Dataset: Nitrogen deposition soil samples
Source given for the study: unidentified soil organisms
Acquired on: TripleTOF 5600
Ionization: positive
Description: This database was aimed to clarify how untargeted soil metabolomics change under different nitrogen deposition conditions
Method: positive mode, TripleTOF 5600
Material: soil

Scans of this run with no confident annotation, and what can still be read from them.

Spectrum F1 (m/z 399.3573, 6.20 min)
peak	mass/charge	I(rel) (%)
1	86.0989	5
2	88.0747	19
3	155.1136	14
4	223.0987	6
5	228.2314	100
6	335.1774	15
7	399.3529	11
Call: Tentative composition C23H47N2O3+. (p = 0.85).
Peak assignments: 88.0747: C4H10NO+ | 228.2314: C14H30NO+

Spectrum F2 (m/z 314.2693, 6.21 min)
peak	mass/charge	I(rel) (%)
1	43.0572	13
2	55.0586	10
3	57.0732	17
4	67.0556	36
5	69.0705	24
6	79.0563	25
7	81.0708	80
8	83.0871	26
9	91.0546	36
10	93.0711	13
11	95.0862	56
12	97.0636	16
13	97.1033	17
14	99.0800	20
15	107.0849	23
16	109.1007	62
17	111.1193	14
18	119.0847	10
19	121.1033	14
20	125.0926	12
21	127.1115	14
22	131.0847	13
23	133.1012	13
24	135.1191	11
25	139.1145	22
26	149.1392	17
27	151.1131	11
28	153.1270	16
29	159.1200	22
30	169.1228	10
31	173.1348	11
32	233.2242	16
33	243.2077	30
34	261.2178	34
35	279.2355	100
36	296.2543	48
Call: Composition C18H36NO3+; not identified further. A better scan would help confirm this.

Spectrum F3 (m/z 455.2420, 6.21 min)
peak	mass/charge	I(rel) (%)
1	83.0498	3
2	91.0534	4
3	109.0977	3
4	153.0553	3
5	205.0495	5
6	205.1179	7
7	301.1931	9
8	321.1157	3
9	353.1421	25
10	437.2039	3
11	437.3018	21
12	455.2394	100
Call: Composition C25H36NaO6+; not identified further. This ion alone may not settle the call.

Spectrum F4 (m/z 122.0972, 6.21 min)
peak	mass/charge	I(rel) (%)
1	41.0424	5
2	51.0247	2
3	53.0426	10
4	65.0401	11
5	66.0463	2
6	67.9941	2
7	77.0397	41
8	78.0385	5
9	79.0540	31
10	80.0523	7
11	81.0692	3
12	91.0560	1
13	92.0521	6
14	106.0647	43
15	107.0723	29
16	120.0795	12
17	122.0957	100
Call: Tentative composition C8H12N+. A better scan would help confirm this. (p = 0.67).
Structure candidates for C8H11N [M+H]+, most likely first: 2,4,6-Trimethylpyridine, Cc1cc(C)nc(C)c1 (0.30) | 2,3,6-trimethylpyridine, Cc1ccc(C)c(C)n1 (0.04) | other (0.66)
Peak assignments: 79.0540: C6H7+ (C2H5N lost) | 81.0692: C6H9+ (C2H3N lost) | 106.0647: C7H8N+ (CH4 lost) | 107.0723: C7H9N+• | 122.0957: precursor

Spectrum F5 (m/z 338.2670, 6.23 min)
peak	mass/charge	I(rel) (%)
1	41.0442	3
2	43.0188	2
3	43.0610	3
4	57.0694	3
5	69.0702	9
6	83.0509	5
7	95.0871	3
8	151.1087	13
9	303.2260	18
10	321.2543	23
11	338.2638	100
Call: By mass alone: 69.0702 C5H9+, 57.0694 C4H9+, 43.0188 C2H3O+.

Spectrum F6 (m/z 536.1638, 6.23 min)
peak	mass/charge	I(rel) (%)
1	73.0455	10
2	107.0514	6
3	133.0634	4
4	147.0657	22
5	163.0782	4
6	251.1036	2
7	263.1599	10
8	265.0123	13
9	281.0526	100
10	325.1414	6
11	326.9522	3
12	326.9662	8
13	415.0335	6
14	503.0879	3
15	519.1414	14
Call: Reads as siloxane background ion. A better scan would help confirm this. (p = 0.93)

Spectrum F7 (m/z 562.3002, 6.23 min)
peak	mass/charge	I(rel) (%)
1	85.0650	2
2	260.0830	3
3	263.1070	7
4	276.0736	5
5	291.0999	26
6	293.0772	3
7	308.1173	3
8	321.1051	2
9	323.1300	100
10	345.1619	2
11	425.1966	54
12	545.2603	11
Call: Tentative composition C30H44NO9+. Much of the strong signal is not assigned to this ion.

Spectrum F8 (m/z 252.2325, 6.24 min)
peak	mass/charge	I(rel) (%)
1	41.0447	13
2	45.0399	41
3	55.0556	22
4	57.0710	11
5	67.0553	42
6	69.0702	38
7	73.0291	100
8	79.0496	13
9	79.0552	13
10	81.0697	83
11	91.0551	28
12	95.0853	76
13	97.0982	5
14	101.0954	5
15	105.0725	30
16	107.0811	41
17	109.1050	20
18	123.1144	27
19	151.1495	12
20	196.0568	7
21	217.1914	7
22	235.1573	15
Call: Composition C16H30NO+; not identified further. This ion alone may not settle the call.

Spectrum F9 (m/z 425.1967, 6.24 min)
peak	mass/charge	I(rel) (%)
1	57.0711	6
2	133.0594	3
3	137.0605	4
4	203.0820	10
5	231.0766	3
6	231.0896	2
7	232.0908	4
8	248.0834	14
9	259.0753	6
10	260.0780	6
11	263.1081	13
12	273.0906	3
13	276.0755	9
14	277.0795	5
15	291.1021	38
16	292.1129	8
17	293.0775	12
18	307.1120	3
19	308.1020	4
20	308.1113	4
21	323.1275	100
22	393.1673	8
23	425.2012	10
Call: Likely formula C25H28O6 ([M+H]+, ion C25H29O6+). (p = 0.71).
Peak assignments: 248.0834: C17H12O2+• | 263.1081: C18H15O2+ | 291.1021: C19H15O3+ | 323.1275: C20H19O4+ | 393.1673: C24H25O5+ (CH4O lost)

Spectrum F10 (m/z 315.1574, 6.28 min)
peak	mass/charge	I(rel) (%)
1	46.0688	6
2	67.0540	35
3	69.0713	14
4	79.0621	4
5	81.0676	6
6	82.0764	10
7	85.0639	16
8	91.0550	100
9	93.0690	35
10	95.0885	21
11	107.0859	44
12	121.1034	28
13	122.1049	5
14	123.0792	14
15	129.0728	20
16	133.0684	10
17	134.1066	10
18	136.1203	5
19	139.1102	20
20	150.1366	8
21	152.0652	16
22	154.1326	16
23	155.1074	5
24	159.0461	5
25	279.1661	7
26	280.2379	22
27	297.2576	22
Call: By mass alone: 155.1074 C9H15O2+, 107.0859 C8H11+, 91.0550 C7H7+, 67.0540 C5H7+. Commonly read as 91.0550 (benzyl or tropylium), though other structures fit.

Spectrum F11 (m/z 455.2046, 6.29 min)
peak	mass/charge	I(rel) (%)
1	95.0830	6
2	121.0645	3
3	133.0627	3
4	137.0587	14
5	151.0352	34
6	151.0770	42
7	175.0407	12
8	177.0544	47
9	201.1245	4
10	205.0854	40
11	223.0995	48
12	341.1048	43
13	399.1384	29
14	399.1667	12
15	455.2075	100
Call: Composition C26H31O7+; not identified further. A better scan would help confirm this.

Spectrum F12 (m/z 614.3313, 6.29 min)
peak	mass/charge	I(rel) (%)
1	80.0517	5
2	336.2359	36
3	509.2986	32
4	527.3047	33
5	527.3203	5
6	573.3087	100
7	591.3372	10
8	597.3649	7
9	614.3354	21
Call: Tentative formulas, best first: C34H48NO9+ (score 0.18, explains 79%).

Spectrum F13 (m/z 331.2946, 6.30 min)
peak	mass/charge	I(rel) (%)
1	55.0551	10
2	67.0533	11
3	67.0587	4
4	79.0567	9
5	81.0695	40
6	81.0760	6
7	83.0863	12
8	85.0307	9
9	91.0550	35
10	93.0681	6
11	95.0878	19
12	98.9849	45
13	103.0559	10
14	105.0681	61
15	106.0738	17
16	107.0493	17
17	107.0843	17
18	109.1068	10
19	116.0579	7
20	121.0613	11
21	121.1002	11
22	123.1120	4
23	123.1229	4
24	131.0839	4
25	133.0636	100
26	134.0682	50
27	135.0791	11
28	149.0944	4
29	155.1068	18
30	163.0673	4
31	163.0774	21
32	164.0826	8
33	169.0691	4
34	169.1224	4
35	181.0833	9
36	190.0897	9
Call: Composition C18H39N2O3+; not identified further. This ion alone may not settle the call.

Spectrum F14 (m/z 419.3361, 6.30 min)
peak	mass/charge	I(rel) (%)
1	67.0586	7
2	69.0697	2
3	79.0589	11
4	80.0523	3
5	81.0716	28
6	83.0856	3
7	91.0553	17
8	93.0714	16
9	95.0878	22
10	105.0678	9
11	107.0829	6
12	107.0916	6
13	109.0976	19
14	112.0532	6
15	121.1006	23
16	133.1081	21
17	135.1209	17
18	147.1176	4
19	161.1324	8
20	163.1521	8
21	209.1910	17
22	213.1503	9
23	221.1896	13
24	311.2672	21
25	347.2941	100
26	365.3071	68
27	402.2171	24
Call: Tentative composition C23H47O6+. (p = 0.82).
Peak assignments: 121.1006: C9H13+ | 161.1324: C12H17+ | 209.1910: C14H25O+ | 221.1896: C15H25O+ | 347.2941: C23H39O2+ (H8O4 lost) | 365.3071: C23H41O3+ (3 H2O lost)

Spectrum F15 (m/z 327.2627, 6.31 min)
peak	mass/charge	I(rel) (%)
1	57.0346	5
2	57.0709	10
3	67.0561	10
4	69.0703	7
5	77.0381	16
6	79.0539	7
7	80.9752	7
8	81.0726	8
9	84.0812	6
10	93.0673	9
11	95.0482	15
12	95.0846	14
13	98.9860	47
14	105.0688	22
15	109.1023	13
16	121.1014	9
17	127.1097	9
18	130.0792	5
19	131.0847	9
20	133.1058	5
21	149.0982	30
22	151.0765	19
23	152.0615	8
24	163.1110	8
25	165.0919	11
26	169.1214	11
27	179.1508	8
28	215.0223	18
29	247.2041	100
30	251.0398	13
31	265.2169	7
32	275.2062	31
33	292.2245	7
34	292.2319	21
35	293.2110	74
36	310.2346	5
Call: By mass alone: 121.1014 C9H13+, 84.0812 C5H10N+, 79.0539 C6H7+, 77.0381 C6H5+, 69.0703 C5H9+, 57.0709 C4H9+.
